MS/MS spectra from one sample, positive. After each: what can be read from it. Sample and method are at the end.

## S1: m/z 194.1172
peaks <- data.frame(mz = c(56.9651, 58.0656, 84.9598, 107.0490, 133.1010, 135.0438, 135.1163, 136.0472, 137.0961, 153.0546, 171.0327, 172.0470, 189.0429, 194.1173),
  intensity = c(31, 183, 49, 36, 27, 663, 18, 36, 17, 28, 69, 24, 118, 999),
  annotation = c(NA, "C3H8N+", NA, "C7H7O+", "C10H13+", "C8H7O2+", NA, NA, NA, NA, NA, NA, NA, "C11H16NO2+ precursor"))
-> Tentatively (4-carboxyphenyl)methyl-trimethylazanium, C[N+](C)(C)Cc1ccc(C(=O)O)cc1 (C11H16NO2, [M]+). Estimated probability 0.54. RT 248 s.
Structure candidates for C11H16NO2 [M]+, most likely first: (4-carboxyphenyl)methyl-trimethylazanium, C[N+](C)(C)Cc1ccc(C(=O)O)cc1 0.54; (3-carboxyphenyl)methyl-trimethylazanium, C[N+](C)(C)Cc1cccc(C(=O)O)c1 0.06; other 0.40

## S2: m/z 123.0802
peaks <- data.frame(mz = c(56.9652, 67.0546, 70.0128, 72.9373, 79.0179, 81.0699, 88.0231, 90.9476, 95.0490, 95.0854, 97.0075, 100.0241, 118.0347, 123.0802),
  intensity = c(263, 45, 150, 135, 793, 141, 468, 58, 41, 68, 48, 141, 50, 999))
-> C8H11O+; most likely C8H10O as [M+H]+. No structure assigned. RT 252 s.

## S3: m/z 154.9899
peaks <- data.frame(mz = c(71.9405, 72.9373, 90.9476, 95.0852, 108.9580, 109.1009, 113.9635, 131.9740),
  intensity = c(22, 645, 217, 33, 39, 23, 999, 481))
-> Reads as inorganic or metal-containing ion. Estimated probability 0.80. RT 251 s.

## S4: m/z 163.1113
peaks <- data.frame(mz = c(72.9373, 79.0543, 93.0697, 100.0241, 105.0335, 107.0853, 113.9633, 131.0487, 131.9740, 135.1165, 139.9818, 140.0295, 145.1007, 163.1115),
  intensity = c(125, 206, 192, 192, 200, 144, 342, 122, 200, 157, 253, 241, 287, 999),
  annotation = c(NA, "C6H7+", "C7H9+", NA, "C7H5O+", "C8H11+", NA, NA, NA, "C10H15+", NA, NA, "C11H13+", "C11H15O+ precursor"))
-> The ion is C11H15O+. Estimated probability 0.97. RT 248 s.

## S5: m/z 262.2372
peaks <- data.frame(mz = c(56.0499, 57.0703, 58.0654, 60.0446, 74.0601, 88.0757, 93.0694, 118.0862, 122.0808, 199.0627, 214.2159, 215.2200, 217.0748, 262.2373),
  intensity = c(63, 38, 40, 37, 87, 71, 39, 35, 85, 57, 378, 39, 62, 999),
  annotation = c("C3H6N+", "C4H9+", "C3H8N+", "C2H6NO+", "C3H8NO+", "C4H10NO+", "C7H9+", "C5H12NO2+", "C4H12NO3+", NA, "C13H28NO+", NA, NA, "C14H32NO3+ precursor"))
-> Tentatively N,N-bis(2-hydroxyethyl)decan-1-amine oxide, CCCCCCCCCC[N+]([O-])(CCO)CCO or a related isomer (C14H31NO3, [M+H]+). Estimated probability 0.62. RT 263 s.
Structure candidates for C14H31NO3 [M+H]+, most likely first: N,N-bis(2-hydroxyethyl)decan-1-amine oxide, CCCCCCCCCC[N+]([O-])(CCO)CCO 0.62; other 0.38

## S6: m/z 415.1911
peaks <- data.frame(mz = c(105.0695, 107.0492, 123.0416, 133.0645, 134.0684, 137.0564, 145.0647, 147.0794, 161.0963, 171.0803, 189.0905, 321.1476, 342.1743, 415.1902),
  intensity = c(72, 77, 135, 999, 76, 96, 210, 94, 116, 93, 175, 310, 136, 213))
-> Small ions: 107.0492 C7H7O+, 105.0695 C8H9+. No formula scored well. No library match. RT 256 s.

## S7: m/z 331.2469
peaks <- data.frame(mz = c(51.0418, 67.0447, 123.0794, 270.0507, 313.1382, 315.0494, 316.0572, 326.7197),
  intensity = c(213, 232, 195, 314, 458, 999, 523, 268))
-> Ion formula probably C18H35O5+. This ion alone may not settle the call. RT 253 s.

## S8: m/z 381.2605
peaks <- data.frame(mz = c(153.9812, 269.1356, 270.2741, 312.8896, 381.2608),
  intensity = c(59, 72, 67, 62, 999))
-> Ion formula probably C20H38NaO5+. A better scan would help confirm this. RT 262 s.

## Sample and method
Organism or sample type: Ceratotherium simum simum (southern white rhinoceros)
Instrument: Q Exactive
Sample: material: feces; latitude and longitude as deposited: 32.88 N, 117.23 W; setting: zoo; extract: methanol-water (1:1); health: healthy; method: C18 reverse phase, positive ESI, Q Exactive; sex: female
Project: SD Zoo - Rhino fecal samples 2019
Keywords: Rhino, fecal
Repository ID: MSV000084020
